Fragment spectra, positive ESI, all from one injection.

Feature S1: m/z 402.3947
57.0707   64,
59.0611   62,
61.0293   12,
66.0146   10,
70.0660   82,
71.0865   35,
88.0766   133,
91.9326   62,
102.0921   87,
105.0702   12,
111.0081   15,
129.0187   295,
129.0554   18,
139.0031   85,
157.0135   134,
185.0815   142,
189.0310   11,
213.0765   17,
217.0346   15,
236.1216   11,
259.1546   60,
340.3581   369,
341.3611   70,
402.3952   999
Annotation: By mass alone: 88.0766 C4H10NO+, 71.0865 C5H11+, 70.0660 C4H8N+, 59.0611 C2H7N2+, 57.0707 C4H9+. Observed at 286 s.

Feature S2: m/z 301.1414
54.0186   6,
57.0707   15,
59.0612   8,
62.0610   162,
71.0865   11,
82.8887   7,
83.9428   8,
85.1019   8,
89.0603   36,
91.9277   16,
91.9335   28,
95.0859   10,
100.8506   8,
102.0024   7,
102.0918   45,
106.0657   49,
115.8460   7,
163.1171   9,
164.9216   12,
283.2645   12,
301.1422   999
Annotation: By mass alone: 106.0657 C7H8N+, 95.0859 C7H11+, 89.0603 C4H9O2+, 71.0865 C5H11+, 62.0610 C2H8NO+, 57.0707 C4H9+. Observed at 287 s.

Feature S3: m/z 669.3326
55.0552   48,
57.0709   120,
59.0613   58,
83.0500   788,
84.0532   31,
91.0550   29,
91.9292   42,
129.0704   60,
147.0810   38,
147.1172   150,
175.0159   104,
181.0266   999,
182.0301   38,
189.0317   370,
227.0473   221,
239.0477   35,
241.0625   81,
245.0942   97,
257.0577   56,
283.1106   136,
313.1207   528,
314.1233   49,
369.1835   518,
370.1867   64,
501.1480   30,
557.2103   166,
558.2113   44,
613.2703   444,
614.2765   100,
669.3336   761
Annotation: Ion C34H55O9P2+, likely [M+H]+ of C34H54O9P2; structure open. Estimated probability 0.85. Observed at 287 s.
Structure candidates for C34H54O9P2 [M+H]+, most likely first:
  COP(=O)(OCC1(CO)COP(=O)(Oc2ccc(C(C)(C)C)cc2C(C)(C)C)OC1)Oc1ccc(C(C)(C)C)cc1C(C)(C)C (in silico), p=19%
  not listed, p=81%
Peak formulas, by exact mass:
  669.3336 C34H55O9P2+ precursor
  613.2703 C30H47O9P2+
  557.2103 C26H39O9P2+
  369.1835 C19H30O5P+
  313.1207 C15H22O5P+
  283.1106 C14H20O4P+
  257.0577 C11H14O5P+
  245.0942 C11H18O4P+
  241.0625 C11H14O4P+
  227.0473 C10H12O4P+
  189.0317 C7H10O4P+
  181.0266 C5H10O5P+
  175.0159 C6H8O4P+
  147.1172 C11H15+
  129.0704 C10H9+
  83.0500 C5H7O+
  57.0709 C4H9+
  55.0552 C4H7+

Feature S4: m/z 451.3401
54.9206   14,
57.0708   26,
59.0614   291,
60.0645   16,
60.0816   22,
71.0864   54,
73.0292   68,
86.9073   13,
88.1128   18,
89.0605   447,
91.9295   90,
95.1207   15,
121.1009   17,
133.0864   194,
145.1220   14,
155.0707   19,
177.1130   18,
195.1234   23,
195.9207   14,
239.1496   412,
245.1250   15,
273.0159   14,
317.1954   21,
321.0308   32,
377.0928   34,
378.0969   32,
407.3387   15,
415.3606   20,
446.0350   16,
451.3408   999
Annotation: By mass alone: 89.0605 C4H9O2+, 73.0292 C3H5O2+, 71.0864 C5H11+, 59.0614 C2H7N2+, 57.0708 C4H9+. Ranked ion formulas (unconfirmed): C22H47N2O7+, score 0.10. Observed at 288 s.

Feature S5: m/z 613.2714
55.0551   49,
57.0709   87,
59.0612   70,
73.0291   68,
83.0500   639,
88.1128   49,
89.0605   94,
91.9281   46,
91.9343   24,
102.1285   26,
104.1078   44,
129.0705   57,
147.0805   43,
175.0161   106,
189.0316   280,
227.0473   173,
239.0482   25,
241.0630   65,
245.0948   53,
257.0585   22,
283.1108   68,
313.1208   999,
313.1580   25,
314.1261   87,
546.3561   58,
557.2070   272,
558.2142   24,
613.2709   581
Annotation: By mass alone: 129.0705 C10H9+, 89.0605 C4H9O2+, 83.0500 C5H7O+, 73.0291 C3H5O2+, 59.0612 C2H7N2+, 57.0709 C4H9+. Observed at 289 s.

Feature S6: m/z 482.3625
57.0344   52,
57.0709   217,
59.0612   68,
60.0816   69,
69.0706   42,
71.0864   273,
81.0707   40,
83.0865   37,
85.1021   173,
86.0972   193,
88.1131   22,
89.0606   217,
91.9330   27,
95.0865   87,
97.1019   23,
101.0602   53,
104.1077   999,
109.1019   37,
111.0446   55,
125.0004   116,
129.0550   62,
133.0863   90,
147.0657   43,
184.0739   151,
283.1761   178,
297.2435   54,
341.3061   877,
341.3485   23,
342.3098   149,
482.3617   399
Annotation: Tentatively the lipid LPC O-16:0 (C24H52NO6P, [M+H]+). Estimated probability 0.60. Observed at 289 s.
Peak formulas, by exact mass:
  482.3617 C24H53NO6P+ precursor
  341.3061 C21H41O3+
  129.0550 C6H9O3+
  125.0004 C2H6O4P+
  111.0446 C6H7O2+
  104.1077 C5H14NO+
  101.0602 C5H9O2+
  95.0865 C7H11+
  86.0972 C5H12N+
  85.1021 C6H13+
  71.0864 C5H11+
  69.0706 C5H9+
  60.0816 C3H10N+
  57.0709 C4H9+
  57.0344 C3H5O+

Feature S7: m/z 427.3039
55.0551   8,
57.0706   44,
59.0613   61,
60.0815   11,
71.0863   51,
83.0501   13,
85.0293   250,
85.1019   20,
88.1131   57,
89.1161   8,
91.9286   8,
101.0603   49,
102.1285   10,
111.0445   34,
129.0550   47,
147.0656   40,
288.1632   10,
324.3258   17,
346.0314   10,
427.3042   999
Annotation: Ion C22H44NaO6+, likely [M+Na]+ of C22H44O6; structure open. Class: Glycerolipids. This ion alone may not settle the call. Estimated probability 0.88. Observed at 290 s.
Peak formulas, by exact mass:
  427.3042 C22H44NaO6+ precursor
  147.0656 C6H11O4+
  129.0550 C6H9O3+
  111.0445 C6H7O2+
  101.0603 C5H9O2+
  85.1019 C6H13+
  85.0293 C4H5O2+
  83.0501 C5H7O+
  71.0863 C5H11+
  57.0706 C4H9+

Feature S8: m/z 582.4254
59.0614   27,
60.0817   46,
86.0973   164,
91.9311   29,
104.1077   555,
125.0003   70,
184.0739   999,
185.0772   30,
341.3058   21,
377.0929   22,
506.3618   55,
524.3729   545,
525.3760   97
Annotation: By mass alone: 104.1077 C5H14NO+, 86.0973 C5H12N+. Observed at 290 s.

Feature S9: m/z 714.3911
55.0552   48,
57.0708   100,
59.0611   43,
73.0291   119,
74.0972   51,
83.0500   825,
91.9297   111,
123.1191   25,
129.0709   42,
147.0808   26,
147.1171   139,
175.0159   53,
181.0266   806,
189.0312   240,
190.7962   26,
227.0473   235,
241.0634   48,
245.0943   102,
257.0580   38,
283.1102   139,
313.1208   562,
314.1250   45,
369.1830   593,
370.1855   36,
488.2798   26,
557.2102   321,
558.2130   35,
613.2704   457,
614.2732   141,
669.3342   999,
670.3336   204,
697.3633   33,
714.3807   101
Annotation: Neutral losses: C2H7N to 669.3342. By mass alone: 147.1171 C11H15+, 83.0500 C5H7O+, 74.0972 C4H12N+, 73.0291 C3H5O2+, 57.0708 C4H9+. Observed at 290 s.

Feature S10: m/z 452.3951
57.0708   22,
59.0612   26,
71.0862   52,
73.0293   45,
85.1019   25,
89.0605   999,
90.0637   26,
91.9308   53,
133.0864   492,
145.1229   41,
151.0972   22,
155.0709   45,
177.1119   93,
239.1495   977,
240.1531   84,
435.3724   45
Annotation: Likely CCCCCCCCCCCCCCOCCOCCOCCOCCOCCO or a close isomer (C24H50O6, [M+NH4]+). Class: Organooxygen compounds. Estimated probability 0.74. Observed at 291 s.
Structure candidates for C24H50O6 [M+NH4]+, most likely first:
  CCCCCCCCCCCCCCOCCOCCOCCOCCOCCO, p=74%
  not listed, p=26%
Peak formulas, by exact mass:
  435.3724 C24H51O6+
  239.1495 C10H23O6+
  155.0709 C8H11O3+
  145.1229 C8H17O2+
  73.0293 C3H5O2+
  71.0862 C5H11+

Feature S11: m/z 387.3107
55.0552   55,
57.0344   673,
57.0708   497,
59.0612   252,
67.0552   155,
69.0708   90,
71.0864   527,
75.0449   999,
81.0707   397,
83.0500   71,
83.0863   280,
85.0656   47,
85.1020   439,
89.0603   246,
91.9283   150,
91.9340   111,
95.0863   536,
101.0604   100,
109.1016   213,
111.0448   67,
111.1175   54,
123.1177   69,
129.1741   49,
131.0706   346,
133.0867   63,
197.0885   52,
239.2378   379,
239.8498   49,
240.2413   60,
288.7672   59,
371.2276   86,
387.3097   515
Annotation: Ranked ion formulas (unconfirmed): C22H43O5+, score 0.82. Top candidate: [M+H]+ of C22H42O5. If C22H43O5+: fragment formulas: 239.2378 C16H31O+, 131.0706 C6H11O3+, 123.1177 C9H15+, 111.1175 C8H15+, 111.0448 C6H7O2+, 109.1016 C8H13+, 101.0604 C5H9O2+, 95.0863 C7H11+, 85.1020 C6H13+, 85.0656 C5H9O+, 83.0863 C6H11+, 83.0500 C5H7O+, 81.0707 C6H9+, 75.0449 C3H7O2+, 71.0864 C5H11+, 69.0708 C5H9+, 67.0552 C5H7+, 57.0708 C4H9+, 57.0344 C3H5O+, 55.0552 C4H7+. Observed at 291 s.

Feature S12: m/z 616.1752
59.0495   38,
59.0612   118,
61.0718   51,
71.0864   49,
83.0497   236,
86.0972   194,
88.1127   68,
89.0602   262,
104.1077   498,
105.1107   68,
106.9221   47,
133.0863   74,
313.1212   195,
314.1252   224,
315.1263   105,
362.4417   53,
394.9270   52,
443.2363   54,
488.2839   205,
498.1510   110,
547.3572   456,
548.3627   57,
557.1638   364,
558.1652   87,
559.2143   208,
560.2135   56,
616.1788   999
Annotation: By mass alone: 104.1077 C5H14NO+, 89.0602 C4H9O2+, 88.1127 C5H14N+, 86.0972 C5H12N+, 71.0864 C5H11+, 59.0612 C2H7N2+, 59.0495 C3H7O+. Observed at 291 s.

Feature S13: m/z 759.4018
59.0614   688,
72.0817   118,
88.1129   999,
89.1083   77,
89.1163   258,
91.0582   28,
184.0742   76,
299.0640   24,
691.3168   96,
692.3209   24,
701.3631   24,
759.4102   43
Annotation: By mass alone: 89.1083 C4H13N2+, 88.1129 C5H14N+, 72.0817 C4H10N+, 59.0614 C2H7N2+. Observed at 291 s.

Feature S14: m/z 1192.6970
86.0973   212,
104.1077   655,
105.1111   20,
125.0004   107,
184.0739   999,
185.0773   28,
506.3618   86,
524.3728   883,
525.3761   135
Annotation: By mass alone: 104.1077 C5H14NO+, 86.0973 C5H12N+. Observed at 292 s.

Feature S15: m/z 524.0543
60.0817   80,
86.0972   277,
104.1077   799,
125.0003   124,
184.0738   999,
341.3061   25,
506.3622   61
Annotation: By mass alone: 104.1077 C5H14NO+, 86.0972 C5H12N+, 60.0817 C3H10N+. Observed at 292 s.

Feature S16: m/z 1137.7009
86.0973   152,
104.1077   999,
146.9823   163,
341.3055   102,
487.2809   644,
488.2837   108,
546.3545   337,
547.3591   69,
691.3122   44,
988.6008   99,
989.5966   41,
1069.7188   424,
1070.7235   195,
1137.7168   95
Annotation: By mass alone: 104.1077 C5H14NO+, 86.0973 C5H12N+. Observed at 294 s.

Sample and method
Organism: Homo sapiens
Mass spectrometer: Q-Exactive
Preparation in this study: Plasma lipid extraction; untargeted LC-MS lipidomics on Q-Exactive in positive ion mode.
Method: positive mode LC-MS, Q-Exactive
Clinical group: normal control
Material: plasma
Dataset: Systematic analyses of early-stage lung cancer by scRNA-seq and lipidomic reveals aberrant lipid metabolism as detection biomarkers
